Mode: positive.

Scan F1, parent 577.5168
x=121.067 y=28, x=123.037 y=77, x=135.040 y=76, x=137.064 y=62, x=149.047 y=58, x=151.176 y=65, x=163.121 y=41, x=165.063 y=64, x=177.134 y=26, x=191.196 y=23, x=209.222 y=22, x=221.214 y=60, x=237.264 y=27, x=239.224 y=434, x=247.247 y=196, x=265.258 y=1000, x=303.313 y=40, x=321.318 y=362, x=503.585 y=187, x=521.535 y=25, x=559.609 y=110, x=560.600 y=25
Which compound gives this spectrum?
Ion formula probably C37H69O4+. A better scan would help confirm this. RT = 48.1 min

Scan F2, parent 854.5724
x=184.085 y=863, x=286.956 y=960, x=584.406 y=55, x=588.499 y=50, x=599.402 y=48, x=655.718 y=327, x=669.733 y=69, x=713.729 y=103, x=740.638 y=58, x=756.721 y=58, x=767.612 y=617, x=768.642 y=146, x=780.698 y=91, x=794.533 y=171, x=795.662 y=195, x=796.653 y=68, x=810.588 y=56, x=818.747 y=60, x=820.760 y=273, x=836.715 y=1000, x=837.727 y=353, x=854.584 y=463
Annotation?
Ion formula probably C43H85NO13P+. A better scan would help confirm this. Much of the strong signal is not assigned to this ion. RT = 48.1 min

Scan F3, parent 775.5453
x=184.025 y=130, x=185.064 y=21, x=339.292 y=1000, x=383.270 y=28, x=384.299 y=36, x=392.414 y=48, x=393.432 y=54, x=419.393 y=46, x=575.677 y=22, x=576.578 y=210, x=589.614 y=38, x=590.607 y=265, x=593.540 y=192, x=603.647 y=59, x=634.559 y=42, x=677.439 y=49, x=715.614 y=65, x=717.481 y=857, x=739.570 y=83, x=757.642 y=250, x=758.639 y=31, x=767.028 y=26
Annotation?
Ion formula probably C42H80O10P+. RT = 48.3 min

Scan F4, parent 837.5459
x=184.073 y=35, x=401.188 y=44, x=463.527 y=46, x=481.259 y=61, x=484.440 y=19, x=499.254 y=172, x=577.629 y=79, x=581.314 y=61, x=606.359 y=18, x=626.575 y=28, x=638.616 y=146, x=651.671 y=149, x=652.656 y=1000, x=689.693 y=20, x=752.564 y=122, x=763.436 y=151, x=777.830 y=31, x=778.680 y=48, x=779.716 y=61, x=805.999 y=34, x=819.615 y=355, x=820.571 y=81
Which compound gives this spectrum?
Ion formula probably C43H82O13P+. Another ion of the same compound would help confirm this. Much of the strong signal is not assigned to this ion. RT = 48.3 min

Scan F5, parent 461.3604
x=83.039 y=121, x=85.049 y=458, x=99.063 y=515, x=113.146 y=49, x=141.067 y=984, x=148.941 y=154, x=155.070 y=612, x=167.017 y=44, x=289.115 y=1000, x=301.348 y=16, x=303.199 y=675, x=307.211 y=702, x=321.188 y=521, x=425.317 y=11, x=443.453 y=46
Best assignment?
The ion is C29H49O4+. A better scan would help confirm this. Much of the strong signal is not assigned to this ion. RT = 48.3 min

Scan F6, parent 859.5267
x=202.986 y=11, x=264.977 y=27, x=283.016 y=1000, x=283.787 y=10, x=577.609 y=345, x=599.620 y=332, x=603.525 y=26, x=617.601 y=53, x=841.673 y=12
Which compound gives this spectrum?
Tentatively the lipid PI 34:1 (C43H81O13P, [M+Na]+). RT = 48.4 min

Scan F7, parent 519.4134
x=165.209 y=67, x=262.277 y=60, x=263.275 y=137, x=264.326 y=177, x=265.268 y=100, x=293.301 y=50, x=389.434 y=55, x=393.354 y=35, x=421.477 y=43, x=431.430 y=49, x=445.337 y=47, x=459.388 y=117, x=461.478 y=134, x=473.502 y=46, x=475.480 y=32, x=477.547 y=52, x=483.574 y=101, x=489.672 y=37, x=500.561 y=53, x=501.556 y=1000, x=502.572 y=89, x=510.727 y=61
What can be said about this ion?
Ion formula probably C31H55N2O4+. A better scan would help confirm this. RT = 48.6 min

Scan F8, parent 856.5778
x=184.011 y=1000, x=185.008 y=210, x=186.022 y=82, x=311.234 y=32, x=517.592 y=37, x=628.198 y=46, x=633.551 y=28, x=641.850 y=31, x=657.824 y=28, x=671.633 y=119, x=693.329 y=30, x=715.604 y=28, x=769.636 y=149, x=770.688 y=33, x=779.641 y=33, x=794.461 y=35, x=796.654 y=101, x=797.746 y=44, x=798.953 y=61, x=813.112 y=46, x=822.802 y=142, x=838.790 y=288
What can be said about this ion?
Ion formula probably C43H85NO13P+. The selected precursor is its M+2 isotope peak. RT = 48.6 min

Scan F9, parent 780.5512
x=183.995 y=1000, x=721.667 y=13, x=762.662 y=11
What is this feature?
Probably PC 36:5, C44H78NO8P, as [M+H]+. RT = 48.6 min

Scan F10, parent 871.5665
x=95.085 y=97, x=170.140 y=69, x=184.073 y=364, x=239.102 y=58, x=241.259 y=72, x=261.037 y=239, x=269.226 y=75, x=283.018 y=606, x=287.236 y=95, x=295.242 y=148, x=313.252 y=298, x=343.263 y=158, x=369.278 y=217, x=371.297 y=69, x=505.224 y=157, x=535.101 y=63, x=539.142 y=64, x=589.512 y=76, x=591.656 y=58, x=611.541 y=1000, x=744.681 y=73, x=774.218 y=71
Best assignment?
Low-mass fragments fit 170.140 C7H16N5+, 95.085 C7H11+. RT = 48.6 min

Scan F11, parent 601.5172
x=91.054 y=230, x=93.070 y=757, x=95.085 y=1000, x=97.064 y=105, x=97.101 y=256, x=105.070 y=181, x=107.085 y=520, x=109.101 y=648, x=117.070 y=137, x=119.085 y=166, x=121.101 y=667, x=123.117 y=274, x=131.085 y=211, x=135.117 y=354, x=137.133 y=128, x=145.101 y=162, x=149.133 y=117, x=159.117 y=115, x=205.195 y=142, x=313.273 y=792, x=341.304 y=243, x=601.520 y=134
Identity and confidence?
Ion formula probably C39H69O4+. RT = 48.7 min.
Peak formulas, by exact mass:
  m/z 91.054 C7H7+
  m/z 93.070 C7H9+
  m/z 95.085 C7H11+
  m/z 97.064 C6H9O+
  m/z 97.101 C7H13+
  m/z 105.070 C8H9+
  m/z 107.085 C8H11+
  m/z 109.101 C8H13+
  m/z 117.070 C9H9+
  m/z 119.085 C9H11+
  m/z 121.101 C9H13+
  m/z 123.117 C9H15+
  m/z 131.085 C10H11+
  m/z 135.117 C10H15+
  m/z 137.133 C10H17+
  m/z 145.101 C11H13+
  m/z 149.133 C11H17+
  m/z 159.117 C12H15+
  m/z 205.195 C15H25+
  m/z 313.273 C19H37O3+
  m/z 341.304 C21H41O3+
  m/z 601.520 precursor

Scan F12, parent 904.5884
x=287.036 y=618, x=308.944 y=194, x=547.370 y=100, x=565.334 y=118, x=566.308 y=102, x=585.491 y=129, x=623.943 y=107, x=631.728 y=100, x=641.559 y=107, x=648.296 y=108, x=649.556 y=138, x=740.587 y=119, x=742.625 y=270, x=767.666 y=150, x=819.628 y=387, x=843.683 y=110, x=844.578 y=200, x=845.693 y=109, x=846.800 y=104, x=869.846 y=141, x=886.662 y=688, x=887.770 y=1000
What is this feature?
Ion formula probably C47H87NO13P+. RT = 48.7 min

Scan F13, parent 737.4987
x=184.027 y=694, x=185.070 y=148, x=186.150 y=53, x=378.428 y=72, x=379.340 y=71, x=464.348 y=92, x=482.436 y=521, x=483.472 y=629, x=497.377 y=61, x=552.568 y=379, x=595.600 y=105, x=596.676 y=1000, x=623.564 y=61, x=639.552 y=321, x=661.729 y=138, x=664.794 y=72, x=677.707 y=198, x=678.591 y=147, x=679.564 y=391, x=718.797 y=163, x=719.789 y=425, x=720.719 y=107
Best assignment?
Ion formula probably C44H70N2O5P+. Another ion of the same compound would help confirm this. Much of the strong signal is not assigned to this ion. RT = 48.8 min

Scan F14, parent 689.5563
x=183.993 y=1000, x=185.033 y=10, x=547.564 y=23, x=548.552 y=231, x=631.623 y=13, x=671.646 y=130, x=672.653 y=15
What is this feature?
Ion formula probably C38H78N2O6P+. A better scan would help confirm this. RT = 48.8 min.
Peak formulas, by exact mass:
  m/z 183.993 C7H5O4P+•

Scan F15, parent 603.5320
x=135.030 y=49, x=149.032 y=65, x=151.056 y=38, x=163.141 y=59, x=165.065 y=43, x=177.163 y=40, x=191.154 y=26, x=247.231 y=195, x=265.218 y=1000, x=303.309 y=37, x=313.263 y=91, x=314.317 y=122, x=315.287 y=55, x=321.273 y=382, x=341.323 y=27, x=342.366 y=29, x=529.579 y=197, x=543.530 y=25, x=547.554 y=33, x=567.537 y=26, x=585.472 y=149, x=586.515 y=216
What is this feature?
The ion is C39H71O4+. A better scan would help confirm this. RT = 48.9 min

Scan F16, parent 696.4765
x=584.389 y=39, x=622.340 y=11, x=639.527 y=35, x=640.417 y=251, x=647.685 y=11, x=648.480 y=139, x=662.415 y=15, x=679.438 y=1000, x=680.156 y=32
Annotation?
Ranked ion formulas (unconfirmed): C37H66N3O9+ (75% of fragment height). Mass differences fit C4H8 to 640.417. RT = 48.9 min

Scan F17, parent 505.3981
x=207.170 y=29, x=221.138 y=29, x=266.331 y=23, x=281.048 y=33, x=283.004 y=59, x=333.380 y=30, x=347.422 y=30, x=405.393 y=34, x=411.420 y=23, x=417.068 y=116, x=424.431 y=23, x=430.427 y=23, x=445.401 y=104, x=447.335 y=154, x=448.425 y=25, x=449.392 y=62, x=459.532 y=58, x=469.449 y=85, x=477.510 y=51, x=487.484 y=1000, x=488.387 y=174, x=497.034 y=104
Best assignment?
Likely siloxane background ion. A better scan would help confirm this. RT = 49.0 min

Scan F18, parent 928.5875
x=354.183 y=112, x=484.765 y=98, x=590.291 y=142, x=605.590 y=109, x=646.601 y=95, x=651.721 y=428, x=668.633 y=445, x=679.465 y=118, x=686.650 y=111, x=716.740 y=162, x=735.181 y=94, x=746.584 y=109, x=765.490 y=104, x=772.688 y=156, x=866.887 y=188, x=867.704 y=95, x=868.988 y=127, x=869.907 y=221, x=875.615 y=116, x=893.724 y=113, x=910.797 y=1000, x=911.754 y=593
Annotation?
Ion formula probably C49H87NO13P+. Much of the strong signal is not assigned to this ion. RT = 49.0 min

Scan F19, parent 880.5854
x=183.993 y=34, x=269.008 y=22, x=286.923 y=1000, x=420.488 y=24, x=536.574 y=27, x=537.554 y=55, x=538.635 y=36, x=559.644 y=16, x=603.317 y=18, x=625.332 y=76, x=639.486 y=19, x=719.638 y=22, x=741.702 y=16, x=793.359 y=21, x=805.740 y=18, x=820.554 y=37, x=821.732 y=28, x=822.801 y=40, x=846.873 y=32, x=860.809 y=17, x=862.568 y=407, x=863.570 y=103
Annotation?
Ion formula probably C45H87NO13P+. Another ion of the same compound would help confirm this. Much of the strong signal is not assigned to this ion. RT = 49.1 min

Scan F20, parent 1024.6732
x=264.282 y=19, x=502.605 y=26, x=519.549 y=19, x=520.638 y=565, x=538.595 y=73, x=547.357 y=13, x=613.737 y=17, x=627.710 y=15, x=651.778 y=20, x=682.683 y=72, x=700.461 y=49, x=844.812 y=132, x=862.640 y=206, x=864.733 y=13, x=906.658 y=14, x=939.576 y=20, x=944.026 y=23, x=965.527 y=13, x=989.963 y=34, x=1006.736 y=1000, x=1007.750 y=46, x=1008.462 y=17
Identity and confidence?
Ion formula probably C52H98NO18+. A better scan would help confirm this. Much of the strong signal is not assigned to this ion. RT = 49.1 min

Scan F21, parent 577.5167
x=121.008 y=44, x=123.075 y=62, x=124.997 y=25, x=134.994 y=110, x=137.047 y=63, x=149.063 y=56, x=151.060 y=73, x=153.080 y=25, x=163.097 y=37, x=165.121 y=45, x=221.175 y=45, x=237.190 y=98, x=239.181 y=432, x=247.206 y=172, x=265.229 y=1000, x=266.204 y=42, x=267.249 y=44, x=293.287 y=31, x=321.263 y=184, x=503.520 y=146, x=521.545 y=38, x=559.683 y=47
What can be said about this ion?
The ion is C37H69O4+. A better scan would help confirm this. RT = 49.1 min

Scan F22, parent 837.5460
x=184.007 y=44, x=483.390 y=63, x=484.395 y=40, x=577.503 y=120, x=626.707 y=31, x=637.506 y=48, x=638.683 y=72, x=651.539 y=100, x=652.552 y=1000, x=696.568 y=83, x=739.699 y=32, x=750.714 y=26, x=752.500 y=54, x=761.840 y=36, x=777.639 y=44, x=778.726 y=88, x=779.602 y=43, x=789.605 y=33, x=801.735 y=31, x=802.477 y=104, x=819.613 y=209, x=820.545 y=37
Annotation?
Ion formula probably C43H82O13P+. Another ion of the same compound would help confirm this. RT = 49.3 min

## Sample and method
Species: Homo sapiens
Mass spectrometer: LTQ Orbitrap Velos
Treatment: icMERS-CoV infection
Material: Calu-3 2B4 cells
Time: 0 hours
Method: lipidomics, positive mode
Dataset: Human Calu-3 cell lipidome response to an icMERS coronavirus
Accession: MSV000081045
